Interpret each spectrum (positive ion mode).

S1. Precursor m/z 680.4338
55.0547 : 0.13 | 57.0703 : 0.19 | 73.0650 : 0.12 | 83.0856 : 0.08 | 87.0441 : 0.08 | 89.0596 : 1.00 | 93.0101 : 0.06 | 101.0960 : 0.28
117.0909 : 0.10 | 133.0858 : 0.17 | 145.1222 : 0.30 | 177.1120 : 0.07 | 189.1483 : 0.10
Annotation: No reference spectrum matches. Formula candidates: C30H67NO13P+ (score 0.73, explains 97%). Assuming C30H67NO13P+: peaks explained: 189.1483 C10H21O3+, 177.1120 C8H17O4+, 145.1222 C8H17O2+, 117.0909 C6H13O2+, 101.0960 C6H13O+, 89.0596 C4H9O2+, 87.0441 C4H7O2+, 83.0856 C6H11+, 73.0650 C4H9O+, 57.0703 C4H9+, 55.0547 C4H7+. tR 363 s.

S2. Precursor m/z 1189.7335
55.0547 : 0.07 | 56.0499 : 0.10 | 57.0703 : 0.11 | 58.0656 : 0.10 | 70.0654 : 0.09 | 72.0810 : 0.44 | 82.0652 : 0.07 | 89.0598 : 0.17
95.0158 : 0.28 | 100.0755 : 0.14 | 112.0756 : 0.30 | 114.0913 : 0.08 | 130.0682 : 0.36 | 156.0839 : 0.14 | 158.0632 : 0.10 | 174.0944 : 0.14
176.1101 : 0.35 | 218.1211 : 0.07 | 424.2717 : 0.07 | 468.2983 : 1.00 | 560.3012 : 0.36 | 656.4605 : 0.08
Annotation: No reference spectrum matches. No confident formula. Small ions: 114.0913 C6H12NO+, 89.0598 C4H9O2+, 82.0652 C5H8N+, 72.0810 C4H10N+, 70.0654 C4H8N+, 58.0656 C3H8N+, 57.0703 C4H9+, 56.0499 C3H6N+, 55.0547 C4H7+. tR 353 s.

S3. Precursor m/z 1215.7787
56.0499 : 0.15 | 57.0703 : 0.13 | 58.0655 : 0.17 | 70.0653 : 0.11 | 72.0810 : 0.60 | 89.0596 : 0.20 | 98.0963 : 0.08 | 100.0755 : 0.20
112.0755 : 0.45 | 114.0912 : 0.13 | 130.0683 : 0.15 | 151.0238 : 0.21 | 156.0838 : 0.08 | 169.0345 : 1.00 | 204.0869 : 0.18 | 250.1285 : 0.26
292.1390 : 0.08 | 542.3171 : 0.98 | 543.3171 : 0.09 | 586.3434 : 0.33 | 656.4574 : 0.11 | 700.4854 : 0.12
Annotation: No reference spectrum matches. No confident formula. Small ions: 98.0963 C6H12N+, 89.0596 C4H9O2+, 72.0810 C4H10N+, 70.0653 C4H8N+, 58.0655 C3H8N+, 57.0703 C4H9+, 56.0499 C3H6N+. tR 360 s.

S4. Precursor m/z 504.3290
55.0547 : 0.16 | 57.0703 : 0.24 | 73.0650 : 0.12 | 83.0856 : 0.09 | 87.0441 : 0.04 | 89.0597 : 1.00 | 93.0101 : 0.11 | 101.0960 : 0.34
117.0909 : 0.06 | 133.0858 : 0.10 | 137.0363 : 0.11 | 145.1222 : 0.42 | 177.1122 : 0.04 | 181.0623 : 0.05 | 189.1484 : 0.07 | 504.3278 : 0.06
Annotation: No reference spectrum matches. No confident formula. Small ions: 89.0597 C4H9O2+, 83.0856 C6H11+, 73.0650 C4H9O+, 57.0703 C4H9+, 55.0547 C4H7+. tR 373 s.

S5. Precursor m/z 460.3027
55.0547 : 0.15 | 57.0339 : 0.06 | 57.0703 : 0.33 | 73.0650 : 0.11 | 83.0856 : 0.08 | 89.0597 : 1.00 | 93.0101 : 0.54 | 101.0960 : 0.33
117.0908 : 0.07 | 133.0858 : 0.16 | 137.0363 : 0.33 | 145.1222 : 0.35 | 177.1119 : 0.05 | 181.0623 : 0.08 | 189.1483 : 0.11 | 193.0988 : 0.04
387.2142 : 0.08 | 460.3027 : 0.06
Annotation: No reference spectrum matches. Formula candidates: C20H47NO8P+ (score 0.11, explains 100%). Small ions: 89.0597 C4H9O2+, 83.0856 C6H11+, 73.0650 C4H9O+, 57.0703 C4H9+, 57.0339 C3H5O+, 55.0547 C4H7+. tR 375 s.

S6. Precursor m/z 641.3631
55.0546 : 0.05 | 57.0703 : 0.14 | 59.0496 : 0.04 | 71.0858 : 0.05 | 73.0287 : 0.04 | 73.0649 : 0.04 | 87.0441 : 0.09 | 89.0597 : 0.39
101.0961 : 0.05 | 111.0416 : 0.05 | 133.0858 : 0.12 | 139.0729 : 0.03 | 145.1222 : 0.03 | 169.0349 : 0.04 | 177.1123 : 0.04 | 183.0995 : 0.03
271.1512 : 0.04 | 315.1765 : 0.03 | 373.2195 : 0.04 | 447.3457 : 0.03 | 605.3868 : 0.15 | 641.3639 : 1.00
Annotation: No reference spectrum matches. No confident formula. Mass differences fit HCl to 605.3868. Small ions: 145.1222 C8H17O2+, 101.0961 C6H13O+, 89.0597 C4H9O2+, 87.0441 C4H7O2+, 73.0649 C4H9O+, 73.0287 C3H5O2+, 71.0858 C5H11+, 59.0496 C3H7O+, 57.0703 C4H9+, 55.0546 C4H7+. tR 365 s.

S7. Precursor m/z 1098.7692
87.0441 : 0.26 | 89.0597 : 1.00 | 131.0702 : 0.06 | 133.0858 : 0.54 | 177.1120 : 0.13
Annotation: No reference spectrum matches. No confident formula. Small ions: 89.0597 C4H9O2+, 87.0441 C4H7O2+. tR 420 s.

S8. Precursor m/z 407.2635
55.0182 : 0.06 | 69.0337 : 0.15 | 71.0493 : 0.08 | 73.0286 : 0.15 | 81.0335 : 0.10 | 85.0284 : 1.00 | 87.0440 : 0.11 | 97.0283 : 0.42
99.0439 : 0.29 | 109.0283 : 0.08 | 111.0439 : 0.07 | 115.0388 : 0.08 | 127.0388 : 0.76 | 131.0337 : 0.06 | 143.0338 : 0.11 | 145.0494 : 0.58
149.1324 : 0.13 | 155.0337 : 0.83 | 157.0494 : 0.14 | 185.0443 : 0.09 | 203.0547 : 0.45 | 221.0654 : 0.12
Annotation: Best ion formula, uncertain: C20H39O8+. (p = 0.69). tR 349 s.
Chance of each structure for C20H38O8 [M+H]+: CCCCCCCCCCCCOC1OC(CO)C(OCC(=O)O)C(O)C1O, p=15%; CCCCCCCCCCCCOC1OC(CO)C(OC(=O)CO)C(O)C1O, p=12%; other, p=73%
Annotated peaks: 221.0654: C8H13O7+; 203.0547: C8H11O6+; 185.0443: C8H9O5+; 157.0494: C7H9O4+; 155.0337: C7H7O4+; 149.1324: C11H17+; 145.0494: C6H9O4+; 143.0338: C6H7O4+; 131.0337: C5H7O4+; 127.0388: C6H7O3+; 115.0388: C5H7O3+; 111.0439: C6H7O2+; 109.0283: C6H5O2+; 99.0439: C5H7O2+; 97.0283: C5H5O2+; 87.0440: C4H7O2+; 85.0284: C4H5O2+; 81.0335: C5H5O+; 73.0286: C3H5O2+; 71.0493: C4H7O+; 69.0337: C4H5O+; 55.0182: C3H3O+

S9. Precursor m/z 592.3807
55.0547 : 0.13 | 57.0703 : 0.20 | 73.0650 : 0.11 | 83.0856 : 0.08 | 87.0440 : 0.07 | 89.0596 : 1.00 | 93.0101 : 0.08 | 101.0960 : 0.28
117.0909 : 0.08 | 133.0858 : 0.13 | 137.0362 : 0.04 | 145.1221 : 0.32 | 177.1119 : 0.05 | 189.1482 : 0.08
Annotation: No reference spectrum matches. No confident formula. Small ions: 89.0596 C4H9O2+, 87.0440 C4H7O2+, 83.0856 C6H11+, 73.0650 C4H9O+, 57.0703 C4H9+, 55.0547 C4H7+. tR 366 s.

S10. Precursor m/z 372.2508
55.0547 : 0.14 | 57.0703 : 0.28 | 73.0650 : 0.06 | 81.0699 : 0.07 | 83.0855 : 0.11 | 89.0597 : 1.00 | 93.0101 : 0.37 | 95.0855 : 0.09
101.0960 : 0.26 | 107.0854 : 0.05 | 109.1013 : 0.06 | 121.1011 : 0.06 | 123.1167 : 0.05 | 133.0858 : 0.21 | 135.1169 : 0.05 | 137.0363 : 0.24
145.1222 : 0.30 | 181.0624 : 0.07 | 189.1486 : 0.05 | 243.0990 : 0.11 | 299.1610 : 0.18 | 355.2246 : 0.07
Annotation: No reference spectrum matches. No confident formula. Small ions: 145.1222 C8H17O2+, 135.1169 C10H15+, 121.1011 C9H13+, 109.1013 C8H13+, 95.0855 C7H11+, 89.0597 C4H9O2+, 83.0855 C6H11+, 81.0699 C6H9+, 73.0650 C4H9O+, 57.0703 C4H9+, 55.0547 C4H7+. tR 382 s.

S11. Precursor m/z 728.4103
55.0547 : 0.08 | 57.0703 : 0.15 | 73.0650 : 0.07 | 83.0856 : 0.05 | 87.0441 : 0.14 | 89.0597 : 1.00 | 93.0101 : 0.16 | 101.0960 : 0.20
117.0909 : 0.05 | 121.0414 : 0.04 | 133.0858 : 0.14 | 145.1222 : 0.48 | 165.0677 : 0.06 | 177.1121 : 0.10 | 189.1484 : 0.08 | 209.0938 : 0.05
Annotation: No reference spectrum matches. Formula candidates: C37H63NO11P+ (score 0.12, explains 100%). Small ions: 145.1222 C8H17O2+, 101.0960 C6H13O+, 89.0597 C4H9O2+, 87.0441 C4H7O2+, 73.0650 C4H9O+, 57.0703 C4H9+, 55.0547 C4H7+. tR 412 s.

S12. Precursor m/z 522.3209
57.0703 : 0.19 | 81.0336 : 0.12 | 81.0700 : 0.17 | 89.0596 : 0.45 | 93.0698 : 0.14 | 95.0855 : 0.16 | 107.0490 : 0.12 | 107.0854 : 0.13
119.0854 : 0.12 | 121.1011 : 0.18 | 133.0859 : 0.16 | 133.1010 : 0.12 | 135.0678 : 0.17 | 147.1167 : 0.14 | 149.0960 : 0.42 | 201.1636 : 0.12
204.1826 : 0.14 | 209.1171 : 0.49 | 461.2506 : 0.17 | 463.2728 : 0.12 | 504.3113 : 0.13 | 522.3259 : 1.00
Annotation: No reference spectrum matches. No confident formula. Mass differences fit H2O to 504.3113. Small ions: 147.1167 C11H15+, 121.1011 C9H13+, 119.0854 C9H11+, 107.0854 C8H11+, 95.0855 C7H11+, 93.0698 C7H9+, 89.0596 C4H9O2+, 81.0700 C6H9+, 81.0336 C5H5O+, 57.0703 C4H9+. tR 365 s.

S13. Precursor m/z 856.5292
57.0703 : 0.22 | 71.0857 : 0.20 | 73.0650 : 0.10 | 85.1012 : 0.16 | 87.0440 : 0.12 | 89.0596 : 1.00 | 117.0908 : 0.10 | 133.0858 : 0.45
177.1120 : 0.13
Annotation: [M+NH4]+ of C38H78O17S; a weak lead is CCCCCCCCCCCCOCCOCCOCCOCCOCCOCCOCCOCCOCCOCCOCCOCCOCCOS(=O)(=O)O or something close to it. (p = 0.51). tR 376 s.
Chance of each structure for C38H78O17S [M+NH4]+: CCCCCCCCCCCCOCCOCCOCCOCCOCCOCCOCCOCCOCCOCCOCCOCCOCCOS(=O)(=O)O, p=51%; other, p=49%
Annotated peaks: 177.1120: C8H17O4+; 117.0908: C6H13O2+; 89.0596: C4H9O2+; 87.0440: C4H7O2+; 85.1012: C6H13+; 73.0650: C4H9O+; 71.0857: C5H11+; 57.0703: C4H9+

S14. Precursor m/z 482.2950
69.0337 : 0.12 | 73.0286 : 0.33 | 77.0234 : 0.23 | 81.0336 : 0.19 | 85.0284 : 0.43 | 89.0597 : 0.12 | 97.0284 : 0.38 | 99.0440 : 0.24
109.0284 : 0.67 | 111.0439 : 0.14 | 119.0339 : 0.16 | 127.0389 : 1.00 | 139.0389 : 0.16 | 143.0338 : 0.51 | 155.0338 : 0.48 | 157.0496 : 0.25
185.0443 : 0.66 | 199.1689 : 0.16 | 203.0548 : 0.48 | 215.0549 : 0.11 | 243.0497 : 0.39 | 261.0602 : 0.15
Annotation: Best ion formula, uncertain: C22H44NO10+. This ion alone may not settle the call. (p = 0.67). tR 354 s.
Annotated peaks: 261.0602: C10H13O8+; 243.0497: C10H11O7+; 215.0549: C9H11O6+; 203.0548: C8H11O6+; 199.1689: C12H23O2+; 185.0443: C8H9O5+; 157.0496: C7H9O4+; 155.0338: C7H7O4+; 143.0338: C6H7O4+; 139.0389: C7H7O3+; 127.0389: C6H7O3+; 119.0339: C4H7O4+; 111.0439: C6H7O2+; 109.0284: C6H5O2+; 99.0440: C5H7O2+; 97.0284: C5H5O2+; 89.0597: C4H9O2+; 85.0284: C4H5O2+; 81.0336: C5H5O+; 77.0234: C2H5O3+; 73.0286: C3H5O2+; 69.0337: C4H5O+

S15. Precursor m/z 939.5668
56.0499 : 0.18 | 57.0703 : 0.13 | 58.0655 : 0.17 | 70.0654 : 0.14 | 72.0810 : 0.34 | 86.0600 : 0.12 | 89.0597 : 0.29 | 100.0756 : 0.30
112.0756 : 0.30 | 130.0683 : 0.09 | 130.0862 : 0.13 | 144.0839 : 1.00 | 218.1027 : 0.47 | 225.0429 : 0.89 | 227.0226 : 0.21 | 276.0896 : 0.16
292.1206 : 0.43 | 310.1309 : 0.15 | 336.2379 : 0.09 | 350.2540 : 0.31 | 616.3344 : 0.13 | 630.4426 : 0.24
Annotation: Best ion formula, uncertain: C42H89N2O16P2+. Class: Glycerophospholipids. This ion alone may not settle the call. (p = 0.86). tR 350 s.
Annotated peaks: 630.4426: C30H64NO12+; 616.3344: C27H56NO10P2+; 350.2540: C17H36NO6+; 336.2379: C16H34NO6+; 310.1309: C18H18N2O3+•; 218.1027: C9H16NO5+; 130.0862: C6H12NO2+; 112.0756: C6H10NO+; 100.0756: C5H10NO+; 89.0597: C4H9O2+; 86.0600: C4H8NO+; 72.0810: C4H10N+; 70.0654: C4H8N+; 58.0655: C3H8N+; 57.0703: C4H9+; 56.0499: C3H6N+

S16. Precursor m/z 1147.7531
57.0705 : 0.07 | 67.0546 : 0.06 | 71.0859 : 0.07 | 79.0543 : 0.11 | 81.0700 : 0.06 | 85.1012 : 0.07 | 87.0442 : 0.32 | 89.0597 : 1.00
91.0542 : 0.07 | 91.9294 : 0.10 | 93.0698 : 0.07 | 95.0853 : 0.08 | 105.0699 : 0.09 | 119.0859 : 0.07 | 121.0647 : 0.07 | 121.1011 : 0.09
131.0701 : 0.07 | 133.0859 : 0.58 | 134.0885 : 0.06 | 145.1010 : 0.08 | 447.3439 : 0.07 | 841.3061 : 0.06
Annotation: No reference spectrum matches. No confident formula. Small ions: 145.1010 C11H13+, 121.1011 C9H13+, 121.0647 C8H9O+, 119.0859 C9H11+, 105.0699 C8H9+, 95.0853 C7H11+, 93.0698 C7H9+, 91.0542 C7H7+, 89.0597 C4H9O2+, 87.0442 C4H7O2+, 85.1012 C6H13+, 81.0700 C6H9+, 79.0543 C6H7+, 71.0859 C5H11+, 67.0546 C5H7+, 57.0705 C4H9+. tR 420 s.

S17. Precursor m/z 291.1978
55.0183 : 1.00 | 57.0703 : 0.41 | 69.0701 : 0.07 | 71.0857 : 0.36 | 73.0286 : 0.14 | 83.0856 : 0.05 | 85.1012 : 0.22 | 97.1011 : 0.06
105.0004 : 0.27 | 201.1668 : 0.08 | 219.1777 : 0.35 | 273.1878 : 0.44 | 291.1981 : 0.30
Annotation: [M+H]+ of C15H30O3S; a weak lead is 3-dodecylsulfinylpropanoic acid, CCCCCCCCCCCCS(=O)CCC(=O)O or something close to it. Class: Fatty Acyls. (p = 0.52). tR 361 s.
Chance of each structure for C15H30O3S [M+H]+: 3-dodecylsulfinylpropanoic acid, CCCCCCCCCCCCS(=O)CCC(=O)O, p=52%; CCCCCCCCCC[S+](CCO)CCC(=O)[O-] (in silico), p=4%; other, p=44%
Annotated peaks: 291.1981: C15H31O3S+ (precursor); 273.1878: C15H29O2S+ (H2O lost); 219.1777: C12H27OS+ (C3H4O2 lost); 201.1668: C12H25S+ (C3H6O3 lost); 105.0004: C3H5O2S+; 97.1011: C7H13+; 85.1012: C6H13+; 83.0856: C6H11+; 73.0286: C3H5O2+; 71.0857: C5H11+; 69.0701: C5H9+; 57.0703: C4H9+; 55.0183: C3H3O+

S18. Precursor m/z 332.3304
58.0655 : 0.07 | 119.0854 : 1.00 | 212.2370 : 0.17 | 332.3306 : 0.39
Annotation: [M]+ of C23H42N; probably dodecyl-[(4-ethylphenyl)methyl]-dimethylazanium, CCCCCCCCCCCC[N+](C)(C)Cc1ccc(CC)cc1 or a near isomer. Class: Benzene and substituted derivatives. (p = 0.72). tR 403 s.
Chance of each structure for C23H42N [M]+: dodecyl-[(4-ethylphenyl)methyl]-dimethylazanium, CCCCCCCCCCCC[N+](C)(C)Cc1ccc(CC)cc1, p=72%; other, p=28%
Annotated peaks: 332.3306: C23H42N+ (precursor); 212.2370: C14H30N+; 119.0854: C9H11+; 58.0655: C3H8N+

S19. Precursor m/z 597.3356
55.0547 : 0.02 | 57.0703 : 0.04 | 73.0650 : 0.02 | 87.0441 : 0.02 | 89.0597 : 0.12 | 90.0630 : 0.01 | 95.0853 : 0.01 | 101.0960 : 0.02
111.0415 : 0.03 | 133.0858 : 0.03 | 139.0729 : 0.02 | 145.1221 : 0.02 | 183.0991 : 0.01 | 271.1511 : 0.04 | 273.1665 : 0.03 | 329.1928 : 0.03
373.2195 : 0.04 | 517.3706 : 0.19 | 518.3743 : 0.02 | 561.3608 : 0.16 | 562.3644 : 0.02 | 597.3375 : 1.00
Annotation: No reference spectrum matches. No confident formula. Mass differences fit HCl to 561.3608, HPO3 to 517.3706. Small ions: 95.0853 C7H11+, 89.0597 C4H9O2+, 87.0441 C4H7O2+, 73.0650 C4H9O+, 57.0703 C4H9+, 55.0547 C4H7+. tR 366 s.

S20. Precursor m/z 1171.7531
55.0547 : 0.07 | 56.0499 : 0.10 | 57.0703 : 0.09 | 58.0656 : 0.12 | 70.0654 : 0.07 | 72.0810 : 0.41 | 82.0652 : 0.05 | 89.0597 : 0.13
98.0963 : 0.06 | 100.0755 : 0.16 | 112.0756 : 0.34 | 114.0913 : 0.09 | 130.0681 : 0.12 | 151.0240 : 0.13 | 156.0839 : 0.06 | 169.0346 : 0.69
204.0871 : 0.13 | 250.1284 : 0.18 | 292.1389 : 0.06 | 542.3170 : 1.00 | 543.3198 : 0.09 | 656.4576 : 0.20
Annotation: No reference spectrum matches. No confident formula. Small ions: 114.0913 C6H12NO+, 98.0963 C6H12N+, 89.0597 C4H9O2+, 82.0652 C5H8N+, 72.0810 C4H10N+, 70.0654 C4H8N+, 58.0656 C3H8N+, 57.0703 C4H9+, 56.0499 C3H6N+, 55.0547 C4H7+. tR 357 s.

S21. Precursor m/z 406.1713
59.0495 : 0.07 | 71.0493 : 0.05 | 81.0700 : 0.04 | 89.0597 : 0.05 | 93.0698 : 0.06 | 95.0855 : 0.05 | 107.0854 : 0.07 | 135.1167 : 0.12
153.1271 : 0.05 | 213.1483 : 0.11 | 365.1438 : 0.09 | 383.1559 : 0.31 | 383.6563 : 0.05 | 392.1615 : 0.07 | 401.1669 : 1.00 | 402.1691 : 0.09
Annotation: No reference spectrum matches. No confident formula. Small ions: 135.1167 C10H15+, 107.0854 C8H11+, 93.0698 C7H9+, 89.0597 C4H9O2+, 59.0495 C3H7O+. tR 368 s.

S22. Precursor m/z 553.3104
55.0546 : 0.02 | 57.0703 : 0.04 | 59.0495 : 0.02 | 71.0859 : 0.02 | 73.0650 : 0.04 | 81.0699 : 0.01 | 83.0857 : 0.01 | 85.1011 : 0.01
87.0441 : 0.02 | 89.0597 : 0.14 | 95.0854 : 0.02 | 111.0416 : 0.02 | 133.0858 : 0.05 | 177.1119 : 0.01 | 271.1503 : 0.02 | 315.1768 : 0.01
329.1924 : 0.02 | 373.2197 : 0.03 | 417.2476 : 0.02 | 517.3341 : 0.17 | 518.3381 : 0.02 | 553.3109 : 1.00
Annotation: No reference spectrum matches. No confident formula. Mass differences fit HCl to 517.3341. Small ions: 95.0854 C7H11+, 89.0597 C4H9O2+, 87.0441 C4H7O2+, 85.1011 C6H13+, 83.0857 C6H11+, 81.0699 C6H9+, 73.0650 C4H9O+, 71.0859 C5H11+, 59.0495 C3H7O+, 57.0703 C4H9+, 55.0546 C4H7+. tR 371 s.

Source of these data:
Organism or sample type: Homo sapiens
Instrument: Q Exactive
Study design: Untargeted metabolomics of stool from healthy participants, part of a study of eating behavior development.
Method: C18 RP-UHPLC, Q Exactive, positive mode
Clinical group: healthy
Material: stool
Extract: ethanol-water (9:1)
Study: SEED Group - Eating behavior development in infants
Keywords: Metabolomics
MassIVE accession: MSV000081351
